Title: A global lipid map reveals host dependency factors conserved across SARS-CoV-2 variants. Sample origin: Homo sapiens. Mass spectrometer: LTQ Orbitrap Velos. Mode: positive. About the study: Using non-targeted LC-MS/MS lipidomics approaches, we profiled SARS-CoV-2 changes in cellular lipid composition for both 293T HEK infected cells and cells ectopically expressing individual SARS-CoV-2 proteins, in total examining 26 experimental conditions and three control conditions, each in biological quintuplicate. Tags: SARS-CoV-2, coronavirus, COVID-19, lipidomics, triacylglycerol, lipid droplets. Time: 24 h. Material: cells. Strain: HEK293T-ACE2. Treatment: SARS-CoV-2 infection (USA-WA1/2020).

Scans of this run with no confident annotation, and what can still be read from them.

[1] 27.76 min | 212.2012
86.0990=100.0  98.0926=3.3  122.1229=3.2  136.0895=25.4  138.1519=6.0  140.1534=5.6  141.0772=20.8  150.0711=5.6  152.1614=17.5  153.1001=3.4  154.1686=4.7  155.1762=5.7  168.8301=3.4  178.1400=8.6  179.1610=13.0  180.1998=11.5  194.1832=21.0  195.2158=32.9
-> Tentative composition C13H26NO+. A better scan would help confirm this. Much of the strong signal is not assigned to this ion.

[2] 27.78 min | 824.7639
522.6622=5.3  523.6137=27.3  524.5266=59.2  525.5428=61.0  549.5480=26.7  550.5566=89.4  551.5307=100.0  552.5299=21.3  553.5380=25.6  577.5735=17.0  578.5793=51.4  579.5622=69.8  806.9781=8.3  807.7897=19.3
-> Tentative composition C51H100NO6+. What was isolated is the M+2 isotope of that ion.

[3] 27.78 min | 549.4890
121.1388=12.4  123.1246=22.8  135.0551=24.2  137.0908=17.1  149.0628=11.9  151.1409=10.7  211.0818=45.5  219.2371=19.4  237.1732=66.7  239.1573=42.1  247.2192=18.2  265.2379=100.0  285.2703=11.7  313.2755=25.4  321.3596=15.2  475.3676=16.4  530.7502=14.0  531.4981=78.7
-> Composition C35H65O4+; not identified further. A better scan would help confirm this. Much of the strong signal is not assigned to this ion.

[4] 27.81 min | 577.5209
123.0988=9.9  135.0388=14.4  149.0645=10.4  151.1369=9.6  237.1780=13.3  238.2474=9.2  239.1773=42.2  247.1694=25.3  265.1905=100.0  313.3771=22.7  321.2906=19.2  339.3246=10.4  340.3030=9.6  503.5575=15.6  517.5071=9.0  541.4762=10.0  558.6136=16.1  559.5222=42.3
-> Composition C37H69O4+; not identified further. A better scan would help confirm this. Much of the strong signal is not assigned to this ion.

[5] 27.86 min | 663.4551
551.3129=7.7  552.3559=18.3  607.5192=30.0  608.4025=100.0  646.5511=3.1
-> Likely Tris(2,4-di-tert-butylphenyl)phosphate, CC(C)(C)c1ccc(OP(=O)(Oc2ccc(C(C)(C)C)cc2C(C)(C)C)Oc2ccc(C(C)(C)C)cc2C(C)(C)C)c(C(C)(C)C)c1 (C42H63O4P, [M+H]+). A better scan would help confirm this.
Structure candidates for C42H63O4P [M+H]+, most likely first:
- 0.78 Tris(2,4-di-tert-butylphenyl)phosphate, CC(C)(C)c1ccc(OP(=O)(Oc2ccc(C(C)(C)C)cc2C(C)(C)C)Oc2ccc(C(C)(C)C)cc2C(C)(C)C)c(C(C)(C)C)c1
- 0.22 other
Annotated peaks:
- 608.4025 C38H57O4P+•

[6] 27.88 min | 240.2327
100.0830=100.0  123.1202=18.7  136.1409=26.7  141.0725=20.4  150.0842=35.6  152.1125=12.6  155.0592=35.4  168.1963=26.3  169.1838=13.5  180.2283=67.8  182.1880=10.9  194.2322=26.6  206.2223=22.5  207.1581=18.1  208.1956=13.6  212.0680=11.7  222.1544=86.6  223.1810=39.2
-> Tentative composition C15H30NO+. A better scan would help confirm this. Much of the strong signal is not assigned to this ion.

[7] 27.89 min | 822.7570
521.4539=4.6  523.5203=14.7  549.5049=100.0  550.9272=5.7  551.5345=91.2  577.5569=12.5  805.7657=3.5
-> Tentative composition C51H100NO6+. A better scan would help confirm this.

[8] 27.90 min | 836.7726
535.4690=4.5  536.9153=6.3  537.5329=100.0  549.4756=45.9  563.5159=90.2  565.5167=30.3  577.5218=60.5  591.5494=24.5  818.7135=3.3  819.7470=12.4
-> Composition C52H102NO6+; not identified further.
